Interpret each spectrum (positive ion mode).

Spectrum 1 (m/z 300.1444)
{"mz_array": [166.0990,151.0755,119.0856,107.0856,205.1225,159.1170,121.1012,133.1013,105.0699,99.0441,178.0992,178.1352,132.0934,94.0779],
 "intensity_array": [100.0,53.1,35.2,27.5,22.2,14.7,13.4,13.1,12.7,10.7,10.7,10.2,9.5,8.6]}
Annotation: Best ion formula, uncertain: C14H22NO6+. It comes off at 471 s.
Ranked candidates for C14H18O6 [M+NH4]+: CC1CCC2C(=O)C(=O)OC3OC4(C)CCC1C32OO4: 0.14; other: 0.86
Fragment ions: 99.0441: C5H7O2+; 105.0699: C8H9+; 107.0856: C8H11+; 119.0856: C9H11+; 151.0755: C9H11O2+; 159.1170: C12H15+; 166.0990: C10H14O2+•; 178.0992: C11H14O2+•; 178.1352: C12H18O+•; 205.1225: C13H17O2+ loss of CH5NO4

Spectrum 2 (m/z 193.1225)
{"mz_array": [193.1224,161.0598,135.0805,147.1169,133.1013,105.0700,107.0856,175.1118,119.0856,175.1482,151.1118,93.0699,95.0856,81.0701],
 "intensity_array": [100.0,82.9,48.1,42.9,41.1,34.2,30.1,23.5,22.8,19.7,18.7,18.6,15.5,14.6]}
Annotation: Ion formula C12H17O2+; adduct and structure open. It comes off at 485 s.
Fragment ions: 81.0701: C6H9+; 93.0699: C7H9+; 95.0856: C7H11+ loss of C5H6O2; 105.0700: C8H9+ loss of C4H8O2; 107.0856: C8H11+ loss of C4H6O2; 119.0856: C9H11+ loss of C3H6O2; 135.0805: C9H11O+ loss of C3H6O; 147.1169: C11H15+ loss of CH2O2; 151.1118: C10H15O+ loss of C2H2O; 175.1118: C12H15O+ loss of H2O; 193.1224: precursor

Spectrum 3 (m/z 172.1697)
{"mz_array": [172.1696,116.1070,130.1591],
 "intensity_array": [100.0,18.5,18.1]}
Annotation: Likely formula C10H21NO ([M+H]+, ion C10H22NO+). It comes off at 502 s.
Ranked candidates for C10H21NO [M+H]+: N,N-Dibutylacetamide, CCCCN(CCCC)C(C)=O: 0.39; other: 0.61
Fragment ions: 116.1070: C6H14NO+ loss of C4H8; 130.1591: C8H20N+ loss of C2H2O; 172.1696: precursor

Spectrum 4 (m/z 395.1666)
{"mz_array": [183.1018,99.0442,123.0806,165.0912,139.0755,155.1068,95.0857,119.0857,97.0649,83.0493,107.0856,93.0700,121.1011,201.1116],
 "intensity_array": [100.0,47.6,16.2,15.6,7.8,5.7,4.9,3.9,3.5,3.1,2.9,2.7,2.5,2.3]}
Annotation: Small ions: 165.0912 C10H13O2+, 155.1068 C9H15O2+, 139.0755 C8H11O2+, 99.0442 C5H7O2+. It comes off at 510 s.

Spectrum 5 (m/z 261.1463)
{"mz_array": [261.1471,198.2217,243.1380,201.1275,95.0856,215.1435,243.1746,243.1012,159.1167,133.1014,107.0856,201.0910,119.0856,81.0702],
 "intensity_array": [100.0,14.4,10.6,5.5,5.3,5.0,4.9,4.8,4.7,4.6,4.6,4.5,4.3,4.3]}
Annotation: Ion formula C14H22NaO3+; adduct and structure open. Another ion of the same compound would help confirm this. It comes off at 512 s.
Fragment ions: 81.0702: C6H9+; 95.0856: C7H11+; 107.0856: C8H11+; 119.0856: C9H11+; 159.1167: C12H15+; 201.1275: C14H17O+ loss of H5NaO2; 261.1471: precursor

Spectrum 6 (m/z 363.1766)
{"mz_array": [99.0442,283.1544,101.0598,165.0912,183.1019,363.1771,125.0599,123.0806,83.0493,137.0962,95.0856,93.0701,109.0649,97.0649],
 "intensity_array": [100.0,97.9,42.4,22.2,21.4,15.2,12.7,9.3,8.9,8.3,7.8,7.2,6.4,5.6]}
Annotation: Small ions: 165.0912 C10H13O2+, 137.0962 C9H13O+, 125.0599 C7H9O2+, 109.0649 C7H9O+, 101.0598 C5H9O2+, 99.0442 C5H7O2+, 97.0649 C6H9O+, 95.0856 C7H11+, 93.0701 C7H9+, 83.0493 C5H7O+. It comes off at 513 s.

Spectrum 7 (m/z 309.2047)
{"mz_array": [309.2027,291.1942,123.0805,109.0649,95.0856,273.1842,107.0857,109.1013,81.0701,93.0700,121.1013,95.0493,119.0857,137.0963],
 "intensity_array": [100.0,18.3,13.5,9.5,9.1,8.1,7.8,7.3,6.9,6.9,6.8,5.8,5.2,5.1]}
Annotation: Losses from the precursor: H2O to 291.1942, 2 H2O to 273.1842. Small ions: 137.0963 C9H13O+, 119.0857 C9H11+, 109.1013 C8H13+, 109.0649 C7H9O+, 107.0857 C8H11+, 95.0856 C7H11+, 95.0493 C6H7O+, 93.0700 C7H9+, 81.0701 C6H9+. It comes off at 514 s.

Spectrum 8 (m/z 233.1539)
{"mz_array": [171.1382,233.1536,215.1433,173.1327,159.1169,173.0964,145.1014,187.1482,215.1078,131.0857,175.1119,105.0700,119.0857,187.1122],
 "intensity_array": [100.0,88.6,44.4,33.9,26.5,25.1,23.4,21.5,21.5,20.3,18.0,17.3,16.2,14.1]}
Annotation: Ion formula C15H21O2+; adduct and structure open. It comes off at 514 s.
Fragment ions: 105.0700: C8H9+; 119.0857: C9H11+; 131.0857: C10H11+; 145.1014: C11H13+ loss of C4H8O2; 159.1169: C12H15+ loss of C3H6O2; 173.0964: C12H13O+ loss of C3H8O; 173.1327: C13H17+ loss of C2H4O2; 175.1119: C12H15O+ loss of C3H6O; 187.1122: C13H15O+ loss of C2H6O; 187.1482: C14H19+ loss of CH2O2; 215.1433: C15H19O+ loss of H2O; 233.1536: precursor

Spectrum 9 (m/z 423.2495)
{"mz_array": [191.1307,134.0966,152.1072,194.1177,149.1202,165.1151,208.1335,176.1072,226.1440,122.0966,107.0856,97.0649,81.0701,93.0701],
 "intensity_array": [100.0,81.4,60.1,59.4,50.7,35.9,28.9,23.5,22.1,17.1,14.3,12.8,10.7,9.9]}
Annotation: Ranked ion formulas (unconfirmed): C22H35N2O6+ (100% of fragment height). Under C22H35N2O6+: fragments: 226.1440 C12H20NO3+, 208.1335 C12H18NO2+, 194.1177 C11H16NO2+, 176.1072 C11H14NO+, 152.1072 C9H14NO+, 134.0966 C9H12N+, 122.0966 C8H12N+, 107.0856 C8H11+, 97.0649 C6H9O+, 93.0701 C7H9+, 81.0701 C6H9+. It comes off at 518 s.

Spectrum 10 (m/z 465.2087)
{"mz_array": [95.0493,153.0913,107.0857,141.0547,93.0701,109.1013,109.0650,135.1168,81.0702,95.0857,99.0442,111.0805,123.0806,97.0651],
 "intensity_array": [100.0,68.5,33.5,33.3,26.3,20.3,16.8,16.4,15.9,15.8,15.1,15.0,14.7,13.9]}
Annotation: Ranked ion formulas (unconfirmed): C19H33N2O11+ (100% of fragment height). Top candidate: [M+H]+ of C19H32N2O11. Under C19H33N2O11+: fragments: 153.0913 C9H13O2+, 141.0547 C7H9O3+, 135.1168 C10H15+, 111.0805 C7H11O+, 109.1013 C8H13+, 109.0650 C7H9O+, 107.0857 C8H11+, 99.0442 C5H7O2+, 97.0651 C6H9O+, 95.0857 C7H11+, 95.0493 C6H7O+, 93.0701 C7H9+, 81.0702 C6H9+. It comes off at 522 s.

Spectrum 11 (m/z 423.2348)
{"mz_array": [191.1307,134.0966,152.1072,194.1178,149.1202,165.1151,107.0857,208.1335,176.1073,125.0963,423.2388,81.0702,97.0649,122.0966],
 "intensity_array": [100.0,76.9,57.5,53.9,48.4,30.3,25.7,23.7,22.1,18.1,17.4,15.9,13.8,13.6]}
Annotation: Small ions: 152.1072 C9H14NO+, 134.0966 C9H12N+, 125.0963 C8H13O+, 122.0966 C8H12N+, 107.0857 C8H11+, 97.0649 C6H9O+, 81.0702 C6H9+. Ranked ion formulas (unconfirmed): C19H39N2O4S2+ (100% of fragment height); C18H35N2O9+ (100% of fragment height). It comes off at 523 s.

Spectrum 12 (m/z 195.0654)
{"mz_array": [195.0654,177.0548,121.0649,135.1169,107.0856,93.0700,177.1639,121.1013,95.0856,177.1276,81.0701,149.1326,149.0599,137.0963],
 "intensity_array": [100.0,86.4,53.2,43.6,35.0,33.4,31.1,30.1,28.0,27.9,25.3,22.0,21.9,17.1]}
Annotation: Likely formula C10H10O4 ([M+H]+, ion C10H11O4+). It comes off at 532 s.
Fragment ions: 81.0701: C6H9+; 93.0700: C7H9+; 95.0856: C7H11+ loss of C3O4; 107.0856: C8H11+ loss of C2O4; 121.0649: C8H9O+ loss of C2H2O3; 149.0599: C9H9O2+ loss of CH2O2; 177.0548: C10H9O3+ loss of H2O; 195.0654: precursor

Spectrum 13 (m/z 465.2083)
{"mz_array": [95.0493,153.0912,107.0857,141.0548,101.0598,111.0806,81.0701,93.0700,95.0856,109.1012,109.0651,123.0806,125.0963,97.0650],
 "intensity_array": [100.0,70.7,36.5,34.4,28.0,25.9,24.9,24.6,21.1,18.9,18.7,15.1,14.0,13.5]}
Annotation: Best ion formula, uncertain: C19H33N2O11+. Another ion of the same compound would help confirm this. It comes off at 548 s.
Fragment ions: 81.0701: C6H9+; 93.0700: C7H9+; 95.0493: C6H7O+; 95.0856: C7H11+; 97.0650: C6H9O+; 101.0598: C5H9O2+; 107.0857: C8H11+; 109.0651: C7H9O+; 109.1012: C8H13+; 111.0806: C7H11O+; 125.0963: C8H13O+; 141.0548: C7H9O3+; 153.0912: C9H13O2+

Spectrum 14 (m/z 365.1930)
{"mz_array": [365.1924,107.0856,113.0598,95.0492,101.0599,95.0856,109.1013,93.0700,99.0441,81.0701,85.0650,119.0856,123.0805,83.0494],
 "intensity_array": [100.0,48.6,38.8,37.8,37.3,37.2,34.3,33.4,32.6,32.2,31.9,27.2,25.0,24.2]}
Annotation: Best ion formula, uncertain: C18H30NaO6+. Another ion of the same compound would help confirm this. It comes off at 549 s.
Fragment ions: 81.0701: C6H9+; 83.0494: C5H7O+; 85.0650: C5H9O+; 93.0700: C7H9+; 95.0492: C6H7O+; 95.0856: C7H11+; 99.0441: C5H7O2+; 101.0599: C5H9O2+; 107.0856: C8H11+; 109.1013: C8H13+; 113.0598: C6H9O2+; 119.0856: C9H11+; 365.1924: precursor

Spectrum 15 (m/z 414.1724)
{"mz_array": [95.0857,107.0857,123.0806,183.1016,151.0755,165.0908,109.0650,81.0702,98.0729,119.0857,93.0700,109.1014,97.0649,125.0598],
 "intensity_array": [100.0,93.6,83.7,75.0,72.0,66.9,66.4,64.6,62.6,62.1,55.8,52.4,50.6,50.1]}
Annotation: Small ions: 151.0755 C9H11O2+, 125.0598 C7H9O2+, 119.0857 C9H11+, 109.1014 C8H13+, 109.0650 C7H9O+, 107.0857 C8H11+, 97.0649 C6H9O+, 95.0857 C7H11+, 93.0700 C7H9+, 81.0702 C6H9+. Ranked ion formulas (unconfirmed): C14H28N3O11+ (100% of fragment height); C23H25FNO5+ (100% of fragment height). It comes off at 552 s.

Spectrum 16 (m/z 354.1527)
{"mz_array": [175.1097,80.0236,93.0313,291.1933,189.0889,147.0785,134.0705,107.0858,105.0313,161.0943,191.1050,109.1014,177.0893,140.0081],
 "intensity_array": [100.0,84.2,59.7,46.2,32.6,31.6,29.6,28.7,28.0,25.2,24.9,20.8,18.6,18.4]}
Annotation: Best ion formula, uncertain: C15H25NNaO7+. Another ion of the same compound would help confirm this. It comes off at 554 s.
Fragment ions: 93.0313: C4H6NaO+; 105.0313: C5H6NaO+; 107.0858: C8H11+; 109.1014: C8H13+; 147.0785: C8H12NaO+; 161.0943: C9H14NaO+; 175.1097: C10H16NaO+; 177.0893: C9H14NaO2+; 189.0889: C10H14NaO2+; 191.1050: C10H16NaO2+

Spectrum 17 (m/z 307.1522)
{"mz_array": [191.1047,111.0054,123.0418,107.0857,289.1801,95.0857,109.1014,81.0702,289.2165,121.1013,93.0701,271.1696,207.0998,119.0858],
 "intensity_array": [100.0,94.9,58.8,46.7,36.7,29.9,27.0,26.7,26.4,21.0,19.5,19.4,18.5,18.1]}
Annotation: Likely formula C15H24O5 ([M+Na]+, ion C15H24NaO5+). It comes off at 566 s.
Fragment ions: 81.0702: C6H9+; 93.0701: C7H9+; 95.0857: C7H11+; 107.0857: C8H11+; 109.1014: C8H13+; 111.0054: C3H4NaO3+; 119.0858: C9H11+; 123.0418: C5H8NaO2+; 191.1047: C10H16NaO2+; 207.0998: C10H16NaO3+

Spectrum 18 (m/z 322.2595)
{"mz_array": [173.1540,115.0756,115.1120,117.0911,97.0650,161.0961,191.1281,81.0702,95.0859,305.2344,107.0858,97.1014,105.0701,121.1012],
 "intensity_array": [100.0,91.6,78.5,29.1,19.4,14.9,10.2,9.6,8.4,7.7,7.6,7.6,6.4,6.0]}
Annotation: Likely formula C16H32O5 ([M+NH4]+, ion C16H36NO5+). It comes off at 567 s.
Fragment ions: 81.0702: C6H9+; 95.0859: C7H11+; 97.0650: C6H9O+; 97.1014: C7H13+; 105.0701: C8H9+; 107.0858: C8H11+; 115.0756: C6H11O2+; 115.1120: C7H15O+; 117.0911: C6H13O2+; 161.0961: C11H13O+; 173.1540: C10H21O2+; 191.1281: C9H19O4+

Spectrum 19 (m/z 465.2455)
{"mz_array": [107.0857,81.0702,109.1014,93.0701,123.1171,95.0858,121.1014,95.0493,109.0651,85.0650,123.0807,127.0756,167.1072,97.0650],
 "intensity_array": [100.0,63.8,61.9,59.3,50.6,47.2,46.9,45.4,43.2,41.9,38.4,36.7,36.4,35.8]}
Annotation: Small ions: 167.1072 C10H15O2+, 127.0756 C7H11O2+, 123.1171 C9H15+, 109.1014 C8H13+, 109.0651 C7H9O+, 107.0857 C8H11+, 97.0650 C6H9O+, 95.0858 C7H11+, 95.0493 C6H7O+, 93.0701 C7H9+, 85.0650 C5H9O+, 81.0702 C6H9+. Ranked ion formulas (unconfirmed): C20H37N2O10+ (100% of fragment height); C21H41N2O5S2+ (100% of fragment height). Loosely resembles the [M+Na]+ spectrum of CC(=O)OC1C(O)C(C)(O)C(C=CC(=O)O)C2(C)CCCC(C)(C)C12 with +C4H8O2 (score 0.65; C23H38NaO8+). It comes off at 570 s.

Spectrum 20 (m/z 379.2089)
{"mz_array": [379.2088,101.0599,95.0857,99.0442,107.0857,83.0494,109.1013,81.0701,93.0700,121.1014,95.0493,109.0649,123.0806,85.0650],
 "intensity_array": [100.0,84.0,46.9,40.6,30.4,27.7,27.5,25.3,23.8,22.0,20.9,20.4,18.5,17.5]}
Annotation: Small ions: 109.1013 C8H13+, 109.0649 C7H9O+, 107.0857 C8H11+, 101.0599 C5H9O2+, 99.0442 C5H7O2+, 95.0857 C7H11+, 95.0493 C6H7O+, 93.0700 C7H9+, 85.0650 C5H9O+, 83.0494 C5H7O+, 81.0701 C6H9+. Ranked ion formulas (unconfirmed): C17H35N2O3S2+ (100% of fragment height). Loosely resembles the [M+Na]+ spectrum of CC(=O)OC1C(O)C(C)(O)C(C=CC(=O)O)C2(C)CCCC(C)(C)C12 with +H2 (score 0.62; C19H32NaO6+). It comes off at 573 s.

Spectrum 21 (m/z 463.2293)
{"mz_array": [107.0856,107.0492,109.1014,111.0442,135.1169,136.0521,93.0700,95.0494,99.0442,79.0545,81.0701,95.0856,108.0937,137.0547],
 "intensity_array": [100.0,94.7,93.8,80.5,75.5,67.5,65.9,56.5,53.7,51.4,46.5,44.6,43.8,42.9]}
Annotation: Small ions: 135.1169 C10H15+, 111.0442 C6H7O2+, 109.1014 C8H13+, 107.0856 C8H11+, 107.0492 C7H7O+, 99.0442 C5H7O2+, 95.0856 C7H11+, 95.0494 C6H7O+, 93.0700 C7H9+, 81.0701 C6H9+, 79.0545 C6H7+. Ranked ion formulas (unconfirmed): C20H35N2O10+ (96% of fragment height). It comes off at 575 s.

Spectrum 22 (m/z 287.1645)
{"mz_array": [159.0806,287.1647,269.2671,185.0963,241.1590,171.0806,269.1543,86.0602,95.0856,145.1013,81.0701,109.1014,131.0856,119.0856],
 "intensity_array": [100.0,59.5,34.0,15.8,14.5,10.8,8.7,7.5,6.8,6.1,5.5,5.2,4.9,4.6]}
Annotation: Likely formula C18H22O3 ([M+H]+, ion C18H23O3+). Class: Prenol lipids. It comes off at 576 s.
Ranked candidates for C18H22O3 [M+H]+: Cc1ccc2c(c1)C(=O)CC1C(C)(C(=O)O)CCCC21C: 0.10; CC(=O)c1ccc2c(c1)C1(C)CCCC2(C)C1CC(=O)O: 0.05; other: 0.85
Fragment ions: 81.0701: C6H9+; 95.0856: C7H11+; 109.1014: C8H13+; 119.0856: C9H11+; 131.0856: C10H11+; 145.1013: C11H13+; 159.0806: C11H11O+; 171.0806: C12H11O+; 185.0963: C13H13O+; 241.1590: C17H21O+ loss of CH2O2; 269.1543: C18H21O2+ loss of H2O; 287.1647: precursor

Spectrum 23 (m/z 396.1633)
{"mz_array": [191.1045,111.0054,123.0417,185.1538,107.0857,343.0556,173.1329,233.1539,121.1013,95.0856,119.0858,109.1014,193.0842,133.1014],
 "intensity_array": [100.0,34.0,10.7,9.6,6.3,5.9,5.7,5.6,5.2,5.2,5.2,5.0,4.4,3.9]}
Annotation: Small ions: 173.1329 C13H17+, 119.0858 C9H11+, 107.0857 C8H11+, 95.0856 C7H11+. Ranked ion formulas (unconfirmed): C17H27NNaO8+ (89% of fragment height). It comes off at 582 s.

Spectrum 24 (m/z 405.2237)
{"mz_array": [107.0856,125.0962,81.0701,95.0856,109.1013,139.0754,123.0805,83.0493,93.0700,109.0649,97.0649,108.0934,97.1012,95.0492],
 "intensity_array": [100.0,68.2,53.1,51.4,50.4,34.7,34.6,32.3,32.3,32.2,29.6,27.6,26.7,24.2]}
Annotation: Small ions: 139.0754 C8H11O2+, 125.0962 C8H13O+, 109.1013 C8H13+, 109.0649 C7H9O+, 107.0856 C8H11+, 97.1012 C7H13+, 97.0649 C6H9O+, 95.0856 C7H11+, 95.0492 C6H7O+, 93.0700 C7H9+, 83.0493 C5H7O+, 81.0701 C6H9+. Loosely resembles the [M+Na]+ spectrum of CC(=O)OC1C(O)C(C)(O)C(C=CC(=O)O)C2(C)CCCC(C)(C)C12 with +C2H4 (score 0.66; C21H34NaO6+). It comes off at 586 s.

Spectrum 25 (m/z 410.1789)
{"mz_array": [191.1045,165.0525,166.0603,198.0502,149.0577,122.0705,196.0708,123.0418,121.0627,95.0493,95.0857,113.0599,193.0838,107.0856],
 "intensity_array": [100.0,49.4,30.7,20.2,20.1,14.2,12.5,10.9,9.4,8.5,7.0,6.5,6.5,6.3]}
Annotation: Best ion formula, uncertain: C18H29NNaO8+. Another ion of the same compound would help confirm this. It comes off at 586 s.
Fragment ions: 95.0493: C6H7O+; 95.0857: C7H11+; 107.0856: C8H11+; 113.0599: C6H9O2+; 121.0627: C6H10NaO+; 123.0418: C5H8NaO2+; 149.0577: C7H10NaO2+; 165.0525: C7H10NaO3+; 191.1045: C10H16NaO2+; 193.0838: C9H14NaO3+

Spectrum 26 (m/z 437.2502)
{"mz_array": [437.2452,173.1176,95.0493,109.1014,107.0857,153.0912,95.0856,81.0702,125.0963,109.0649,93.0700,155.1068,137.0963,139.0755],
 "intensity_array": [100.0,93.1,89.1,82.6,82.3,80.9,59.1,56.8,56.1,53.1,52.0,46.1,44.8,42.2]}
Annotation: Small ions: 173.1176 C9H17O3+, 155.1068 C9H15O2+, 153.0912 C9H13O2+, 139.0755 C8H11O2+, 137.0963 C9H13O+, 125.0963 C8H13O+, 109.1014 C8H13+, 109.0649 C7H9O+, 107.0857 C8H11+, 95.0856 C7H11+, 95.0493 C6H7O+, 93.0700 C7H9+, 81.0702 C6H9+. Ranked ion formulas (unconfirmed): C19H37N2O9+ (100% of fragment height). It comes off at 587 s.

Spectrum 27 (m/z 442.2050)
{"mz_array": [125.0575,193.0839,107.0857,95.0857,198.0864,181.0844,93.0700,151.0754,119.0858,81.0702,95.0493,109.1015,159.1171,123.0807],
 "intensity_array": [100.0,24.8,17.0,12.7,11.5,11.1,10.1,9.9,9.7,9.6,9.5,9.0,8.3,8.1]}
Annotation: Best ion formula, uncertain: C19H33NNaO9+. Another ion of the same compound would help confirm this. It comes off at 587 s.
Fragment ions: 81.0702: C6H9+; 93.0700: C7H9+; 95.0493: C6H7O+; 95.0857: C7H11+; 107.0857: C8H11+; 109.1015: C8H13+; 119.0858: C9H11+; 125.0575: C5H10NaO2+; 151.0754: C9H11O2+; 159.1171: C12H15+; 181.0844: C8H14NaO3+; 193.0839: C9H14NaO3+

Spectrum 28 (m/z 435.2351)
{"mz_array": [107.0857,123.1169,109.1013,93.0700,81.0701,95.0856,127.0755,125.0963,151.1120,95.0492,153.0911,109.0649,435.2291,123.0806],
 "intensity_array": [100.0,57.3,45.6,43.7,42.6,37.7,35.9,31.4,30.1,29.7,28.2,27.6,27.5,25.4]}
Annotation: Small ions: 153.0911 C9H13O2+, 151.1120 C10H15O+, 127.0755 C7H11O2+, 125.0963 C8H13O+, 123.1169 C9H15+, 109.1013 C8H13+, 109.0649 C7H9O+, 107.0857 C8H11+, 95.0856 C7H11+, 95.0492 C6H7O+, 93.0700 C7H9+, 81.0701 C6H9+. Ranked ion formulas (unconfirmed): C20H39N2O4S2+ (100% of fragment height); C19H35N2O9+ (100% of fragment height). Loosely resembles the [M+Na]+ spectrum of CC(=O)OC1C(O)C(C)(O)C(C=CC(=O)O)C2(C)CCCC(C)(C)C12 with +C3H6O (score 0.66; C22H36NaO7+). It comes off at 593 s.

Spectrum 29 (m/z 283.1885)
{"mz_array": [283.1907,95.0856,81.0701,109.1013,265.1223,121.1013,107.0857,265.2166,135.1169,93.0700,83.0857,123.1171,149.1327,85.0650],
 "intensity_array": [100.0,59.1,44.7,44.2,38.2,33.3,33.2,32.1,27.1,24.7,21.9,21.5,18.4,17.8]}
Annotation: Small ions: 135.1169 C10H15+, 95.0856 C7H11+, 85.0650 C5H9O+, 83.0857 C6H11+, 81.0701 C6H9+. Ranked ion formulas (unconfirmed): C14H28NaO4+ (80% of fragment height). It comes off at 595 s.

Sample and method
Source given for the study: environmental samples
Acquired on: Q Exactive
Material: aerosol filter extract
Dataset: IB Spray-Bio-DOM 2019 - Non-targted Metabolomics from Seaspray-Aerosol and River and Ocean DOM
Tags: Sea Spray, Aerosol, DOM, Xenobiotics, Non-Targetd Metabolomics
